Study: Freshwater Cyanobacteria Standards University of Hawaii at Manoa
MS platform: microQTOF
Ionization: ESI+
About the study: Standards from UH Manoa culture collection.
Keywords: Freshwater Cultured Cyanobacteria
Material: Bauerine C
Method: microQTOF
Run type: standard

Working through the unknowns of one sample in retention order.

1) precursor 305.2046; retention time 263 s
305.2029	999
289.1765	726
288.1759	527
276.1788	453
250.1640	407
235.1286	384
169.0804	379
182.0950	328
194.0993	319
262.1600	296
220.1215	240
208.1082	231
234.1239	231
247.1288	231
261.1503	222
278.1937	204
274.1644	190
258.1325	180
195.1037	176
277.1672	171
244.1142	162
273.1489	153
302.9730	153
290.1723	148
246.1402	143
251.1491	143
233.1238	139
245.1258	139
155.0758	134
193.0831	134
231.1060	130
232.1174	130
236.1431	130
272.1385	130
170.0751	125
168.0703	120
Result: Precursor loses NH3 to 288.1759, HCN to 278.1937.

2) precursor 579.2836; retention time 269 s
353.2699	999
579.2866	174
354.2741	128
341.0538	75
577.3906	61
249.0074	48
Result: A weak lead: SQMG 16:0, C25H48O11S, [M+Na]+.
Assigned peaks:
249.0074 C8H9O7S+
353.2699 C21H37O4+
579.2866 C25H48NaO11S+ precursor

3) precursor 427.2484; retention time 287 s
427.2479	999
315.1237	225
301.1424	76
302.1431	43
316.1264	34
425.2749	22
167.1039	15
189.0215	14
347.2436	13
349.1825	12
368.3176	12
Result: Best ion formula, uncertain: C24H36NaO5+. A better scan would help confirm this.

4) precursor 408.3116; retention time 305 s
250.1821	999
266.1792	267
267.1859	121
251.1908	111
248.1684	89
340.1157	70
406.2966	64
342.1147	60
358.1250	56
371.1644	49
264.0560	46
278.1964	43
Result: Best ion formula, uncertain: C24H42NO4+.
Assigned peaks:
250.1821 C15H24NO2+ loss of C9H18O2

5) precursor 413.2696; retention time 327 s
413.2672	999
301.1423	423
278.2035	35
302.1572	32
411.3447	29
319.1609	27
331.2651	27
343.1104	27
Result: Best ion formula, uncertain: C26H37O4+. Likely class: Benzene and substituted derivatives.
Assigned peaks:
301.1423 C18H21O4+ loss of C8H16
331.2651 C22H35O2+ loss of C4H2O2
413.2672 C26H37O4+ precursor

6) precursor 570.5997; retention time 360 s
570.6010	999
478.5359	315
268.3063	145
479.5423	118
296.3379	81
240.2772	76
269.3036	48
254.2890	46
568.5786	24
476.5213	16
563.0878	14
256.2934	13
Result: C40H76N+; most likely C40H76N as [M]+. No structure assigned. Likely class: Benzene and substituted derivatives. A better scan would help confirm this.
Assigned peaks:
476.5213 C33H66N+ loss of C7H10
478.5359 C33H68N+ loss of C7H8
570.6010 C40H76N+ precursor
Chance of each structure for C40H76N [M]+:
benzyl-dihexadecyl-methylazanium, CCCCCCCCCCCCCCCC[N+](C)(CCCCCCCCCCCCCCCC)Cc1ccccc1 (30%)
not listed (70%)

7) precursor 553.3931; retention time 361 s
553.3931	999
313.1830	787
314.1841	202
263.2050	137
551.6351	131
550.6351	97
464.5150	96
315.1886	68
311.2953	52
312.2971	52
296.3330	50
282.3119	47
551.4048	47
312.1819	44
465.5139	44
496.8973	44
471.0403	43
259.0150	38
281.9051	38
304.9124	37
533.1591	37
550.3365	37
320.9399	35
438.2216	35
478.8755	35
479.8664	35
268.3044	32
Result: Best ion formula, uncertain: C30H58NaO5S+. A better scan would help confirm this.
Assigned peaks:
263.2050 C14H31O2S+
311.2953 C20H39O2+
553.3931 C30H58NaO5S+ precursor
Chance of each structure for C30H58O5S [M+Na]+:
Didodecyl 3,3'-sulphinylbispropionate, CCCCCCCCCCCCOC(=O)CC[S+]([O-])CCC(=O)OCCCCCCCCCCCC (24%)
not listed (76%)

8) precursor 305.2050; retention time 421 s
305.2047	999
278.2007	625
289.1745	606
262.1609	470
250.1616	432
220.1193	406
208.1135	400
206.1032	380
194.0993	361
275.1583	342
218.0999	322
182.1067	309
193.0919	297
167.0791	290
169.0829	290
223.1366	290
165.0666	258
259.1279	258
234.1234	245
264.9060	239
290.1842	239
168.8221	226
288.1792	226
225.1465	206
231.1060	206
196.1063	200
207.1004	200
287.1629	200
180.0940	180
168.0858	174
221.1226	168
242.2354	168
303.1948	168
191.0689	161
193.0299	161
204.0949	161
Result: Precursor loses NH3 to 288.1792.
